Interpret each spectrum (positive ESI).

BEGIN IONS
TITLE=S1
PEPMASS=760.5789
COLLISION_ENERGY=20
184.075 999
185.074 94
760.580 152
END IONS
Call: C42H83NO8P+; most likely C42H82NO8P as [M+H]+. No structure assigned. Class: Glycerophospholipids. A better scan would help confirm this. Elutes at 282 s.

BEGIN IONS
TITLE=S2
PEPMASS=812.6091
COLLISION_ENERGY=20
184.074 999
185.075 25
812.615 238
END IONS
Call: C46H87NO8P+; most likely C46H86NO8P as [M+H]+. No structure assigned. Class: Glycerophospholipids. Elutes at 283 s.

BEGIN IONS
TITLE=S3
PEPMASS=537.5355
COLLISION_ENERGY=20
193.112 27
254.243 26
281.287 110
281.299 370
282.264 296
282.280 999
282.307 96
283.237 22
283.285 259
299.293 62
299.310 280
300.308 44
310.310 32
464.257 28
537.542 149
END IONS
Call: Tentatively N-[2-(hexadecanoylamino)ethyl]hexadecanamide, CCCCCCCCCCCCCCCC(=O)NCCNC(=O)CCCCCCCCCCCCCCC or a related isomer (C34H68N2O2, [M+H]+). Elutes at 283 s.
Structure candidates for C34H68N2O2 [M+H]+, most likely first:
N-[2-(hexadecanoylamino)ethyl]hexadecanamide, CCCCCCCCCCCCCCCC(=O)NCCNC(=O)CCCCCCCCCCCCCCC (0.65)
not listed (0.35)

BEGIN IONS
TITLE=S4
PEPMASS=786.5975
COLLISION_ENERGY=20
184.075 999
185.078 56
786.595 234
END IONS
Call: The ion is C44H85NO8P+. Class: Glycerophospholipids. A better scan would help confirm this. Elutes at 283 s.

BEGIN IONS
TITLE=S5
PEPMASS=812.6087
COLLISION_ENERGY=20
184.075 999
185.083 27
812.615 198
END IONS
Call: C46H87NO8P+; most likely C46H86NO8P as [M+H]+. No structure assigned. Class: Glycerophospholipids. A better scan would help confirm this. Elutes at 284 s.

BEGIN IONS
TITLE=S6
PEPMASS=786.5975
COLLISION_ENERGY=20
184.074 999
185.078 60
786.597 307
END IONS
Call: The ion is C44H85NO8P+. Class: Glycerophospholipids. A better scan would help confirm this. Elutes at 284 s.

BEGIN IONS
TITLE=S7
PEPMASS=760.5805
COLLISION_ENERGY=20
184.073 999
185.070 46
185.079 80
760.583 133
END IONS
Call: Likely the lipid PC 34:2 (C42H80NO8P, [M+H]+). The selected precursor is its M+2 isotope peak. Elutes at 286 s.

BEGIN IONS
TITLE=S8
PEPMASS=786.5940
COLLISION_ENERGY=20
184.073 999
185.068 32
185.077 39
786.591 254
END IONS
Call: Ion formula probably C44H85NO8P+. Elutes at 287 s.

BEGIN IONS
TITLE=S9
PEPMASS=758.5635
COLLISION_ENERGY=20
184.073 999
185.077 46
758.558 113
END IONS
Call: C42H81NO8P+; most likely C42H80NO8P as [M+H]+. No structure assigned. A better scan would help confirm this. Elutes at 287 s.

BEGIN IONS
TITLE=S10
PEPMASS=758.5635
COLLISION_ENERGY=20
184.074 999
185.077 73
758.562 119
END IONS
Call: C42H81NO8P+; most likely C42H80NO8P as [M+H]+. No structure assigned. Class: Glycerophospholipids. A better scan would help confirm this. Elutes at 288 s.

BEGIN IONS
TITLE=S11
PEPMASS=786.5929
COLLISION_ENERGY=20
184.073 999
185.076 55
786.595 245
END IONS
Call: The ion is C44H85NO8P+. Class: Glycerophospholipids. A better scan would help confirm this. Elutes at 289 s.

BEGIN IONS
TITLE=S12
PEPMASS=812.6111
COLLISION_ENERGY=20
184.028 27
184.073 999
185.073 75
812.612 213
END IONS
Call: C46H87NO8P+; most likely C46H86NO8P as [M+H]+. No structure assigned. Elutes at 289 s.

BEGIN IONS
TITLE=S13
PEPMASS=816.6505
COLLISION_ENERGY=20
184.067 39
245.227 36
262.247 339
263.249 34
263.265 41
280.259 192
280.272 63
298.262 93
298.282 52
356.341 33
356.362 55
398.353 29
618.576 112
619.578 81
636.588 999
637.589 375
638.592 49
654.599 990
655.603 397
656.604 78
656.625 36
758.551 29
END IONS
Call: Neutral losses: C6H10O5 to 654.599, C6H12O6 to 636.588. Peaks explained: 654.599 C40H80NO5+, 636.588 C40H78NO4+, 619.578 C44H75O+, 618.576 C40H76NO3+. Tentatively the lipid HexCer 40:1;O4 (C46H89NO10, [M+H]+). Elutes at 290 s.

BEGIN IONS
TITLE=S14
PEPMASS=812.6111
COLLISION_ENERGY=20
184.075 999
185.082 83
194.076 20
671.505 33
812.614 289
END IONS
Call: C46H87NO8P+; most likely C46H86NO8P as [M+H]+. No structure assigned. Elutes at 290 s.

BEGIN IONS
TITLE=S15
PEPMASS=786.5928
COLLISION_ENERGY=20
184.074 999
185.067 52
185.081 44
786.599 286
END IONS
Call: Ion formula probably C44H85NO8P+. Elutes at 291 s.

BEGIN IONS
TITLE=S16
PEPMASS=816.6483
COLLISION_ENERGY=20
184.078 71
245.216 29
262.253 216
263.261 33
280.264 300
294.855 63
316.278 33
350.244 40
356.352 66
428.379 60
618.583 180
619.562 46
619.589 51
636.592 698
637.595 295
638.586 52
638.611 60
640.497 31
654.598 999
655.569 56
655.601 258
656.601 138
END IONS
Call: Neutral losses: C6H10O5 to 654.598, C6H12O6 to 636.592. Main product ions: 654.598 C40H80NO5+, 636.592 C40H78NO4+, 280.264 C18H34NO+, 262.253 C18H32N+. Tentatively the lipid HexCer 40:1;O4 (C46H89NO10, [M+H]+). Elutes at 291 s.

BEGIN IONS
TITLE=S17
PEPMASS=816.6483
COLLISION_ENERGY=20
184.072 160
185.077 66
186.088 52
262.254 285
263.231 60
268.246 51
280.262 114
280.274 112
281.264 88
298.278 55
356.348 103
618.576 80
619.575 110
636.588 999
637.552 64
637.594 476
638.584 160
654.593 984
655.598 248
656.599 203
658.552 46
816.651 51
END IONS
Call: Neutral losses: C6H10O5 to 654.593, C6H12O6 to 636.588. C46H90NO10+; most likely C46H89NO10 as [M+H]+. No structure assigned. A better scan would help confirm this. Elutes at 292 s.

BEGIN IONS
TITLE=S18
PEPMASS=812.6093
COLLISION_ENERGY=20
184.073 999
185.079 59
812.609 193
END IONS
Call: [M+H]+ of PC 38:3, C46H86NO8P. A better scan would help confirm this. Elutes at 292 s.

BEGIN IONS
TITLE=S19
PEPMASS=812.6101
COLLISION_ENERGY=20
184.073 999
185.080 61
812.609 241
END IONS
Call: C46H87NO8P+; most likely C46H86NO8P as [M+H]+. No structure assigned. Elutes at 293 s.

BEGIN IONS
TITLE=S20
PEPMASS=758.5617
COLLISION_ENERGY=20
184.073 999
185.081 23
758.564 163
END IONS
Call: C42H81NO8P+; most likely C42H80NO8P as [M+H]+. No structure assigned. Class: Glycerophospholipids. A better scan would help confirm this. Elutes at 294 s.

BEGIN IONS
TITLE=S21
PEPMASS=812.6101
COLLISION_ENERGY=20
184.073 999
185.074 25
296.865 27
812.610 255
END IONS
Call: C46H87NO8P+; most likely C46H86NO8P as [M+H]+. No structure assigned. Elutes at 294 s.

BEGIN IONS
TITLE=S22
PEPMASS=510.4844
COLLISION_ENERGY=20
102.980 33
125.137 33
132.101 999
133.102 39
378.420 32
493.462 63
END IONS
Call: C32H64NO3+; most likely C32H63NO3 as [M+H]+. No structure assigned. A better scan would help confirm this. Elutes at 294 s.

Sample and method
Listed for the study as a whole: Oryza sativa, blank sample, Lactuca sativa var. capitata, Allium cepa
MS platform: Waters Xevo G2 Q-Tof
Sample metadata: tissue: leaf, stem; growth med: soil (promix and vermiculite); organism: Cucumis melo var. makuwa
Data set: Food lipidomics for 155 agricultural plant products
